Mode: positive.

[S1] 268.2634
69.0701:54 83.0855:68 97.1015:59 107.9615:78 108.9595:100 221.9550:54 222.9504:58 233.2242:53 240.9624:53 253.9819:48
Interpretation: Low-mass fragments fit 97.1015 C7H13+, 83.0855 C6H11+, 69.0701 C5H9+. Formula: undetermined. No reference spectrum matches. The spectrum may be mixed. It comes off at 1025 s. Collision energy 32.

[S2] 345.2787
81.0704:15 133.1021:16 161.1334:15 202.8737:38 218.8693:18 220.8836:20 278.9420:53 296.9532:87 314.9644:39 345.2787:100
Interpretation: Ion formula C23H37O2+; adduct and structure open. A better scan would help confirm this. Some main peaks are unassigned, so the spectrum may be mixed. The spectrum may be mixed. It comes off at 1022 s. Collision energy 32.

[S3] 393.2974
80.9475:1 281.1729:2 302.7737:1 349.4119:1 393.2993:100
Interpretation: [M+Na]+ of C22H42O4; a weak lead is Di(2-ethylhexyl) adipate, CCCCC(CC)COC(=O)CCCCC(=O)OCC(CC)CCCC or something close to it. It comes off at 1018 s. Collision energy 32.

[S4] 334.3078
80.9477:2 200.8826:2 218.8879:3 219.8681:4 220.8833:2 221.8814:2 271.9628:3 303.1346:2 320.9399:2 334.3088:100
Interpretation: Ion formula C20H41NNaO+; adduct and structure open. This ion alone may not settle the call. It comes off at 1020 s. Collision energy 32.

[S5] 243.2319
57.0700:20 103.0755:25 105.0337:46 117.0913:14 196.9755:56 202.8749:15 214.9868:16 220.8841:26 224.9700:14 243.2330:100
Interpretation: Likely formula C15H30O2 ([M+H]+, ion C15H31O2+). The spectrum may be mixed. It comes off at 1022 s. Collision energy 32.

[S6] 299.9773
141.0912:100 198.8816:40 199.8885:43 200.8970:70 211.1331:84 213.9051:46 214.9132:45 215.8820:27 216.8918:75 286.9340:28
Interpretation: Likely inorganic or metal-containing ion. (p = 0.80) The spectrum may be mixed. It comes off at 1024 s. Collision energy 32.

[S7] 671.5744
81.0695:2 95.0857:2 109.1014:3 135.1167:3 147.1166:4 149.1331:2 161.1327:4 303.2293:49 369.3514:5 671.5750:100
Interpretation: A weak lead: CE 18:2, C45H76O2, [M+Na]+. (p = 0.57). It comes off at 1022 s. Collision energy 32.
Assigned peaks: 95.0857 C7H11+; 109.1014 C8H13+; 135.1167 C10H15+; 147.1166 C11H15+; 149.1331 C11H17+; 161.1327 C12H17+; 303.2293 C18H32NaO2+; 369.3514 C27H45+; 671.5750 C45H76NaO2+ (precursor)

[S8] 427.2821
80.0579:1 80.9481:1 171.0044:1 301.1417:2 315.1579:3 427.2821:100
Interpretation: Likely formula C25H40O4 ([M+Na]+, ion C25H40NaO4+). Likely class: Benzene and substituted derivatives. (p = 0.91). It comes off at 1023 s. Collision energy 32.
Assigned peaks: 301.1417 C16H22NaO4+; 315.1579 C17H24NaO4+; 427.2821 C25H40NaO4+ (precursor)
Candidates for C25H40O4 [M+Na]+, with the chance of each: 2-O-nonyl 1-O-octyl benzene-1,2-dicarboxylate, CCCCCCCCCOC(=O)c1ccccc1C(=O)OCCCCCCCC (0.08); CC(C)CCCCCCOC(=O)c1ccccc1C(=O)OCCCCCC(C)C (0.07); 2-O-(7-methyloctyl) 1-O-octyl benzene-1,2-dicarboxylate, CCCCCCCCOC(=O)c1ccccc1C(=O)OCCCCCCC(C)C (0.03); something else (0.82)

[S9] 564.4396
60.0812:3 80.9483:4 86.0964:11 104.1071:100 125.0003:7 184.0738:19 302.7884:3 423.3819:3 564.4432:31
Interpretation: Likely formula C30H62NO6P ([M+H]+, ion C30H63NO6P+). Likely class: Glycerophospholipids. (p = 0.94). It comes off at 1023 s. Collision energy 32.
Assigned peaks: 86.0964 C5H12N+; 104.1071 C5H14NO+; 125.0003 C2H6O4P+; 184.0738 C5H15NO4P+; 564.4432 C30H63NO6P+ (precursor)

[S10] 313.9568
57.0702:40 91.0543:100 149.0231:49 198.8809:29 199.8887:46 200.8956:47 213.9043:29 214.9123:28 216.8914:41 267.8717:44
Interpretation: Likely inorganic or metal-containing ion. A better scan would help confirm this. (p = 0.78) The spectrum may be mixed. It comes off at 1018 s. Collision energy 32.

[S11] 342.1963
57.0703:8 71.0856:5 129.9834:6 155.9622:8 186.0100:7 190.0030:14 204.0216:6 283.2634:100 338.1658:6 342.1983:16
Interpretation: Low-mass fragments fit 71.0856 C5H11+, 57.0703 C4H9+. Formula: undetermined. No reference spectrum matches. It comes off at 1023 s. Collision energy 32.

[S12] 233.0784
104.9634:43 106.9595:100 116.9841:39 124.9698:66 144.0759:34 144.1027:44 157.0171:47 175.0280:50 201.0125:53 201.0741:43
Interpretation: Formula: undetermined. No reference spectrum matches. The spectrum may be mixed. It comes off at 1023 s. Collision energy 32.

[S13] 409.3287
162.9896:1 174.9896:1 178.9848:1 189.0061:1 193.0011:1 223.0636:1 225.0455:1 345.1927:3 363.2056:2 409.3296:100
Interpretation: Best ion formula, uncertain: C23H46NaO4+. This ion alone may not settle the call. It comes off at 1020 s. Collision energy 32.

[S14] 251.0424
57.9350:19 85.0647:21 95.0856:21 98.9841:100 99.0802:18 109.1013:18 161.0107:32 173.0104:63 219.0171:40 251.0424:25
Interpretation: Mass differences fit CH4O to 219.0171. Low-mass fragments fit 99.0802 C6H11O+, 85.0647 C5H9O+. Formula: undetermined. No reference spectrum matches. The spectrum may be mixed. It comes off at 1025 s. Collision energy 32.

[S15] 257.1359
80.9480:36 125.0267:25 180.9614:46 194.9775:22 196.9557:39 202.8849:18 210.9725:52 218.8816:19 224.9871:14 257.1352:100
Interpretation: Likely inorganic or metal-containing ion. (p = 0.80) The spectrum may be mixed. It comes off at 1024 s. Collision energy 32.

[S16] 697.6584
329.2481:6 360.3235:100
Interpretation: Ion formula C44H86N2NaO2+; adduct and structure open. This ion alone may not settle the call. (p = 0.97). It comes off at 1025 s. Collision energy 32.
Assigned peaks: 360.3235 C22H43NNaO+

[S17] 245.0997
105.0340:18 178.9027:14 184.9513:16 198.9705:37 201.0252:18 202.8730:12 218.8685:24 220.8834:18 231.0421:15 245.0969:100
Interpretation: Formula: undetermined. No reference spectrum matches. The spectrum may be mixed. It comes off at 1023 s. Collision energy 32.

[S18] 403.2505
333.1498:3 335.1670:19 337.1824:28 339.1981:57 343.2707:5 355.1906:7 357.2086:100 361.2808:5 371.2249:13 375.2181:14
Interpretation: Mass differences fit CH4O to 371.2249, C2H6O to 357.2086. Formula: undetermined. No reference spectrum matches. It comes off at 1020 s. Collision energy 32.

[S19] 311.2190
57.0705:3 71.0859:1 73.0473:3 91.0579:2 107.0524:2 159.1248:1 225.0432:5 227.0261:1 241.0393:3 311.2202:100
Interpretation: Reads as magnesium adduct ion (MgC18H32ONa+). (p = 0.97). It comes off at 1019 s. Collision energy 32.

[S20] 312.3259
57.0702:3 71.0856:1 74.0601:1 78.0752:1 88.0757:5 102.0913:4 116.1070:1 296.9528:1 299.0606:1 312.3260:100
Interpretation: [M+H]+ of C20H41NO; a weak lead is Icosanamide, CCCCCCCCCCCCCCCCCCCC(N)=O or something close to it. Likely class: Fatty Acyls. (p = 0.52). It comes off at 1021 s. Collision energy 32.
Assigned peaks: 57.0702 C4H9+; 71.0856 C5H11+; 74.0601 C3H8NO+; 88.0757 C4H10NO+; 102.0913 C5H12NO+; 116.1070 C6H14NO+; 312.3260 C20H42NO+ (precursor)
Candidates for C20H41NO [M+H]+, with the chance of each: Icosanamide, CCCCCCCCCCCCCCCCCCCC(N)=O (0.35); something else (0.65)

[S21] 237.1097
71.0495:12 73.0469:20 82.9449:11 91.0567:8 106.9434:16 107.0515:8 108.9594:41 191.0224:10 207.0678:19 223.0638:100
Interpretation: Likely siloxane background ion. (p = 0.95) The spectrum may be mixed. It comes off at 1019 s. Collision energy 32.

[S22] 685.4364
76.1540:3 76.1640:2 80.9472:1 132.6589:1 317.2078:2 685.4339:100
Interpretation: Ion formula C42H63NaO4P+; adduct and structure open. This ion alone may not settle the call. It comes off at 1019 s. Collision energy 32.

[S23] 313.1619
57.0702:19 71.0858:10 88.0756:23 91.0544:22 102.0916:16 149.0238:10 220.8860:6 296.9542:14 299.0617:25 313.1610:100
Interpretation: Low-mass fragments fit 102.0916 C5H12NO+, 91.0544 C7H7+, 88.0756 C4H10NO+, 71.0858 C5H11+, 57.0702 C4H9+. Possible markers: 91.0544 (benzyl or tropylium). Formula: undetermined. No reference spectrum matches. The spectrum may be mixed. It comes off at 1020 s. Collision energy 32.

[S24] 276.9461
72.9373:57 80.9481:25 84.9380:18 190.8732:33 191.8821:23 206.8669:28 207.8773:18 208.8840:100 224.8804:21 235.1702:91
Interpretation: Likely inorganic or metal-containing ion. (p = 0.80) The spectrum may be mixed. It comes off at 1017 s. Collision energy 32.

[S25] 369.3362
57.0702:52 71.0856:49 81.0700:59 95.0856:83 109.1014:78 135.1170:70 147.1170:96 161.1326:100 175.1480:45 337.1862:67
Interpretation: Best ion formula, uncertain: C23H45O3+. (p = 0.54) The spectrum may be mixed. It comes off at 1020 s. Collision energy 32.
Assigned peaks: 57.0702 C4H9+; 71.0856 C5H11+; 81.0700 C6H9+; 95.0856 C7H11+; 109.1014 C8H13+; 135.1170 C10H15+; 147.1170 C11H15+; 161.1326 C12H17+; 175.1480 C13H19+

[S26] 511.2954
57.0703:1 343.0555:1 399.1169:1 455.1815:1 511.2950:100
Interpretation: Ion formula C29H45NaO4P+; adduct and structure open. This ion alone may not settle the call. It comes off at 1024 s. Collision energy 32.

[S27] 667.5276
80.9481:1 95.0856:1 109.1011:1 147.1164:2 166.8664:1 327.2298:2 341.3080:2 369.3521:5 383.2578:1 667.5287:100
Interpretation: Best ion formula, uncertain: C41H72NaO5+. It comes off at 1022 s. Collision energy 32.
Assigned peaks: 95.0856 C7H11+; 109.1011 C8H13+; 147.1164 C11H15+; 327.2298 C20H32NaO2+; 369.3521 C27H45+; 667.5287 C41H72NaO5+ (precursor)

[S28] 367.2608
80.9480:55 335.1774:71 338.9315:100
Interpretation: Ion formula C23H36NaO2+; adduct and structure open. This ion alone may not settle the call. The spectrum may be mixed. It comes off at 1022 s. Collision energy 32.

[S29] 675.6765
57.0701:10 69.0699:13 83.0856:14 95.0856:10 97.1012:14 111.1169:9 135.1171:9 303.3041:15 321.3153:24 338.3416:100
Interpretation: Best ion formula, uncertain: C44H87N2O2+. (p = 0.80). It comes off at 1025 s. Collision energy 32.
Assigned peaks: 57.0701 C4H9+; 69.0699 C5H9+; 83.0856 C6H11+; 95.0856 C7H11+; 97.1012 C7H13+; 111.1169 C8H15+; 135.1171 C10H15+; 303.3041 C22H39+; 321.3153 C22H41O+; 338.3416 C22H44NO+

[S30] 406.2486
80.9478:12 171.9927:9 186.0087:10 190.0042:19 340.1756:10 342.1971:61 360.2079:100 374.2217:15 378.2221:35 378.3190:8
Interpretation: Mass differences fit CH4O to 374.2217, C2H6O to 360.2079. Formula: undetermined. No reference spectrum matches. It comes off at 1024 s. Collision energy 32.

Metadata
Organism: Homo sapiens
Mass spectrometer: Thermo Q Exactive HF-X Orbitrap
Birth outcome: Live birth
Clinical group: normal semen quality
Material: seminal plasma
Run details: seminal quality: NSQ; chromatography: Reversed phase; Acquity UPLC HSS T3 C18 (100 x 2.1mm, 1.8um)
Title: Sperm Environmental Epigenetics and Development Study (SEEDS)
